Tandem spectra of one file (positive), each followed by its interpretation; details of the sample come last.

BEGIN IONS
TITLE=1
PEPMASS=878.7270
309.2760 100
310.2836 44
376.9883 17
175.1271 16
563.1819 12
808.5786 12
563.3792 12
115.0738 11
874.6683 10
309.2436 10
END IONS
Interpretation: Formula: undetermined. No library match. Retention 613 s.

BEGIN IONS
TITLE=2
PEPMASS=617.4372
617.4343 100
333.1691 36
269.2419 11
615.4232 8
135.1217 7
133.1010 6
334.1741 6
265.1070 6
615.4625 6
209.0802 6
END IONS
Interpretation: Tentative composition C35H62NaO7+. Another ion of the same compound would help confirm this. Retention 624 s.

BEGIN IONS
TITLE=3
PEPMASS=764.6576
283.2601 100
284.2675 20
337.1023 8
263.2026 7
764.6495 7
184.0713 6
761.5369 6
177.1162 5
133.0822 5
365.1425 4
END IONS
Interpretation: Tentative composition C43H90NO9+. A better scan would help confirm this. Much of the strong signal is not assigned to this ion. Retention 605 s.

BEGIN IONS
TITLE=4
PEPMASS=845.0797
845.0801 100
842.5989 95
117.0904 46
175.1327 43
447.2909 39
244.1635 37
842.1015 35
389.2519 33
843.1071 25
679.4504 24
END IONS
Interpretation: Formula: undetermined. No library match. Retention 614 s.

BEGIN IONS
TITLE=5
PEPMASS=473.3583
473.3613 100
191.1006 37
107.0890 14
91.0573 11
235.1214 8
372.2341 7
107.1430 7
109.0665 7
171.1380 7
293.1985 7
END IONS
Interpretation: Tentative composition C28H50NaO4+. Another ion of the same compound would help confirm this. Retention 622 s.

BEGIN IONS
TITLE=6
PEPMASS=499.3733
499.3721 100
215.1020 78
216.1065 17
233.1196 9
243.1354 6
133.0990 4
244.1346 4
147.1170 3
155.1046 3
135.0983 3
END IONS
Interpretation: Tentative composition C30H52NaO4+. A better scan would help confirm this. Retention 646 s.

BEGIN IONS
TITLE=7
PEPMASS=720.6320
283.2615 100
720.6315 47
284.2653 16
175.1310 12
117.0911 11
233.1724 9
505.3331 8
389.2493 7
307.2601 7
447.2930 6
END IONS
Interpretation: Tentatively CCCCCCCCCCCCCCCC(=O)OCCOCCOCCOCCOCCOCCOCCCCCCCCCCCCC or a related isomer (C41H82O8, [M+NH4]+). A better scan would help confirm this. Retention 653 s.
Candidates for C41H82O8 [M+NH4]+, with the chance of each: CCCCCCCCCCCCCCCC(=O)OCCOCCOCCOCCOCCOCCOCCCCCCCCCCCCC, p=0.59; other, p=0.41
Fragment ions: 720.6315 C41H86NO8+ (precursor); 283.2615 C18H35O2+; 117.0911 C6H13O2+

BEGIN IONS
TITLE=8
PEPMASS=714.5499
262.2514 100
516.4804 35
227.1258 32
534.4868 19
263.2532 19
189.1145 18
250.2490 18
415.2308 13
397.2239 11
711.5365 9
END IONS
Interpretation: Tentatively the lipid HexCer 34:2;O3 (C40H75NO9, [M+H]+). A better scan would help confirm this. Retention 604 s.
Fragment ions: 534.4868 C34H64NO3+ (C6H12O6 lost); 415.2308 C21H35O8+; 262.2514 C18H32N+; 189.1145 C12H15NO+•

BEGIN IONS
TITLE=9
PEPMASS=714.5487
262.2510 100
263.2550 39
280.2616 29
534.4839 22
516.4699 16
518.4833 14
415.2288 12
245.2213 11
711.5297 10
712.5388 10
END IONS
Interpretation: Ion C40H76NO9+, likely [M+H]+ of C40H75NO9; structure open. Retention 603 s.
Fragment ions: 534.4839 C34H64NO3+ (C6H12O6 lost); 518.4833 C38H62+•; 516.4699 C38H60+•; 280.2616 C18H34NO+; 262.2510 C18H32N+

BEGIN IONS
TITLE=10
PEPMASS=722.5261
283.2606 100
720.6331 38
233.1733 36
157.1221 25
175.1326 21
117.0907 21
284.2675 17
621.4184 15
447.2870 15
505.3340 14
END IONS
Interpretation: Fragments with one fitting formula: 157.1221 C9H17O2+, 117.0907 C6H13O2+. Formula: undetermined. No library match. Retention 636 s.

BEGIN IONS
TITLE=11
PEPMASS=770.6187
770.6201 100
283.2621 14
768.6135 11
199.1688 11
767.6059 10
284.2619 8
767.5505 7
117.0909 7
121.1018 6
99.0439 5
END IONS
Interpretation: Fragments with one fitting formula: 117.0909 C6H13O2+, 99.0439 C5H7O2+. Formula: undetermined. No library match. Retention 637 s.

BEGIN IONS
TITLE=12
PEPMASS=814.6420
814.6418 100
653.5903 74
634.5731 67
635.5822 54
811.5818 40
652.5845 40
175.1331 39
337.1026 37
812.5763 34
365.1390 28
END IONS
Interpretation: Tentatively the lipid HexCer 40:2;O4 (C46H87NO10, [M+H]+). A better scan would help confirm this. Retention 637 s.
Fragment ions: 814.6418 C46H88NO10+ (precursor); 652.5845 C40H78NO5+ (C6H10O5 lost); 634.5731 C40H76NO4+ (C6H12O6 lost); 175.1331 C9H19O3+

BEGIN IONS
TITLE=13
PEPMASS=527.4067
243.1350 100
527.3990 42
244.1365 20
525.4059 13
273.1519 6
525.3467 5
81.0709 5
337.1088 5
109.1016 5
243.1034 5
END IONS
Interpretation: Tentative composition C32H56NaO4+. Retention 650 s.
Fragment ions: 243.1350 C14H20NaO2+; 109.1016 C8H13+

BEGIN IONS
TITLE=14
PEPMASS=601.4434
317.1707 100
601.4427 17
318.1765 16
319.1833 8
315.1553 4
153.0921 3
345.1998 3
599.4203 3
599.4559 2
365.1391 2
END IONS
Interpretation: Tentative composition C37H61O6+. A better scan would help confirm this. Much of the strong signal is not assigned to this ion. Retention 645 s.

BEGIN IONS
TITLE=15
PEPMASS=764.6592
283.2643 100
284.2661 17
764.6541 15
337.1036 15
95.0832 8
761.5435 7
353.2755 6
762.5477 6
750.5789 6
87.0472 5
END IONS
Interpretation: Tentative composition C43H90NO9+. A better scan would help confirm this. Retention 605 s.

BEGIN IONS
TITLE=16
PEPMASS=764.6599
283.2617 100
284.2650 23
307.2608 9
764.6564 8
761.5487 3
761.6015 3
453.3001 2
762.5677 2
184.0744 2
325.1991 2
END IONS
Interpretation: Tentative composition C43H90NO9+. Retention 650 s.
Candidates for C43H86O9 [M+NH4]+, with the chance of each: CCCCCCCCCCCCCCCC(=O)OCCOCCOCCOCCOCCOCCOCCOCCCCCCCCCCCCC, p=0.48; other, p=0.52
Fragment ions: 764.6564 C43H90NO9+ (precursor); 307.2608 C20H35O2+; 283.2617 C18H35O2+

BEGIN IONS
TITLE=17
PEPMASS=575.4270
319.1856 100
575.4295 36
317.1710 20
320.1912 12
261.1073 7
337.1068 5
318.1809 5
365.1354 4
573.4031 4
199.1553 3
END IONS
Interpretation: Tentative composition C33H60NaO6+. Retention 620 s.
Fragment ions: 575.4295 C33H60NaO6+ (precursor); 319.1856 C17H28NaO4+; 317.1710 C17H26NaO4+

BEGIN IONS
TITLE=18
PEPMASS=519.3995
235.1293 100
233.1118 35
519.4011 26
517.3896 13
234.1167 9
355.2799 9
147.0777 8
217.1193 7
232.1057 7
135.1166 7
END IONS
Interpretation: Fragments with one fitting formula: 135.1166 C10H15+. Formula: undetermined. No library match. Retention 628 s.

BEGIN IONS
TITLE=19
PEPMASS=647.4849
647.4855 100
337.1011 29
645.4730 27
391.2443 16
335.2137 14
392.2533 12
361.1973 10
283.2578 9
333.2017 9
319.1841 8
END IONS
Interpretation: Formula: undetermined. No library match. Retention 628 s.

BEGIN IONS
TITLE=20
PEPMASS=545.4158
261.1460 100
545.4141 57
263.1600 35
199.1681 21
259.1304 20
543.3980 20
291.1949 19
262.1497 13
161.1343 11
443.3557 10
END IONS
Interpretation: Ion C32H58NaO5+, likely [M+Na]+ of C32H58O5; structure open. A better scan would help confirm this. Retention 652 s.
Fragment ions: 545.4141 C32H58NaO5+ (precursor); 291.1949 C18H27O3+; 263.1600 C14H24NaO3+; 261.1460 C14H22NaO3+; 259.1304 C14H20NaO3+; 199.1681 C12H23O2+

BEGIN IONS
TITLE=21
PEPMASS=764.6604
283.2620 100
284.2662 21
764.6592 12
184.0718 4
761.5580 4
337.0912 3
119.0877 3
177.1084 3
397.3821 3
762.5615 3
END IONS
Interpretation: Tentatively CCCCCCCCCCCCCCCC(=O)OCCOCCOCCOCCOCCOCCOCCOCCCCCCCCCCCCC or a related isomer (C43H86O9, [M+NH4]+). Retention 621 s.
Candidates for C43H86O9 [M+NH4]+, with the chance of each: CCCCCCCCCCCCCCCC(=O)OCCOCCOCCOCCOCCOCCOCCOCCCCCCCCCCCCC, p=0.51; other, p=0.49
Fragment ions: 764.6592 C43H90NO9+ (precursor); 283.2620 C18H35O2+

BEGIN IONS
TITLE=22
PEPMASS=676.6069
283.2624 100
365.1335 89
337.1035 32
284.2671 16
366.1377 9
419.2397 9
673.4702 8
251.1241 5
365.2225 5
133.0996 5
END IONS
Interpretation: [M+NH4]+ of C39H78O7; probably CCCCCCCCCCCCCCCC(=O)OCCOCCOCCOCCOCCOCCCCCCCCCCCCC or a near isomer. Retention 638 s.

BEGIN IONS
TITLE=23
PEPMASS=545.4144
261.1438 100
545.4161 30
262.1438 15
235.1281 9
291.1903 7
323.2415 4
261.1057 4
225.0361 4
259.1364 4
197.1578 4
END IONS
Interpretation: Tentative composition C32H58NaO5+. A better scan would help confirm this. Retention 627 s.

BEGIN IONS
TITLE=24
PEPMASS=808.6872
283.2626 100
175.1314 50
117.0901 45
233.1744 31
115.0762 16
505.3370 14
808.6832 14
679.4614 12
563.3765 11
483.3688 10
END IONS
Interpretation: Tentatively CCCCCCCCCCCCCCCC(=O)OCCOCCOCCOCCOCCOCCOCCOCCOCCCCCCCCCCCCC or a related isomer (C45H90O10, [M+NH4]+). A better scan would help confirm this. Retention 600 s.
Candidates for C45H90O10 [M+NH4]+, with the chance of each: CCCCCCCCCCCCCCCC(=O)OCCOCCOCCOCCOCCOCCOCCOCCOCCCCCCCCCCCCC, p=0.58; other, p=0.42
Fragment ions: 808.6832 C45H94NO10+ (precursor); 283.2626 C18H35O2+; 233.1744 C12H25O4+; 175.1314 C9H19O3+; 117.0901 C6H13O2+

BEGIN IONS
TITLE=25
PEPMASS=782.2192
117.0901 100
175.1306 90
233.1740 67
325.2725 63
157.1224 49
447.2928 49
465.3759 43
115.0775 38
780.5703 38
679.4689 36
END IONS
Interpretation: Fragments with one fitting formula: 157.1224 C9H17O2+. Formula: undetermined. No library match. Retention 622 s.

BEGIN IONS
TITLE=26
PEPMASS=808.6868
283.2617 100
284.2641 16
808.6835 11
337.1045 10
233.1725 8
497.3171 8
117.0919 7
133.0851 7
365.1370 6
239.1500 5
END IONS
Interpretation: Tentatively CCCCCCCCCCCCCCCC(=O)OCCOCCOCCOCCOCCOCCOCCOCCOCCCCCCCCCCCCC or a related isomer (C45H90O10, [M+NH4]+). A better scan would help confirm this. Retention 610 s.
Candidates for C45H90O10 [M+NH4]+, with the chance of each: CCCCCCCCCCCCCCCC(=O)OCCOCCOCCOCCOCCOCCOCCOCCOCCCCCCCCCCCCC, p=0.69; other, p=0.31
Fragment ions: 808.6835 C45H94NO10+ (precursor); 283.2617 C18H35O2+

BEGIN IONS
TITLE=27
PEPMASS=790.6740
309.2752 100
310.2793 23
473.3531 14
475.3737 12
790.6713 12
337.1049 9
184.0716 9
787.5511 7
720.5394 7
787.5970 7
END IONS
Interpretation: Tentative composition C45H92NO9+. A better scan would help confirm this. Much of the strong signal is not assigned to this ion. Retention 623 s.

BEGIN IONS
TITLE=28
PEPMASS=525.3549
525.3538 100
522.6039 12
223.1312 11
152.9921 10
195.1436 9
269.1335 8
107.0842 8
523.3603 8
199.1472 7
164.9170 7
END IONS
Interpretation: Tentative composition C31H50NaO5+. A better scan would help confirm this. Retention 645 s.

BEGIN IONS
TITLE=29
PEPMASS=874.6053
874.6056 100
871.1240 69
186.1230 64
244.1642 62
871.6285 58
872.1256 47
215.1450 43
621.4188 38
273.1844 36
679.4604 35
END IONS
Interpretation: Formula: undetermined. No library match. Retention 639 s.

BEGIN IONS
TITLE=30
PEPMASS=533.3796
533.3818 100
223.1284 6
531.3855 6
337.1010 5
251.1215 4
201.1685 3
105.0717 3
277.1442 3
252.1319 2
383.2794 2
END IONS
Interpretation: Tentative composition C30H54NaO6+. Another ion of the same compound would help confirm this. Retention 600 s.

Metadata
Species: Homo sapiens
Acquired on: maXis
Study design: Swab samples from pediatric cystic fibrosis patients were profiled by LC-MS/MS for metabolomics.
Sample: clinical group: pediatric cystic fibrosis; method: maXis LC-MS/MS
Dataset: Pediatric CF samples
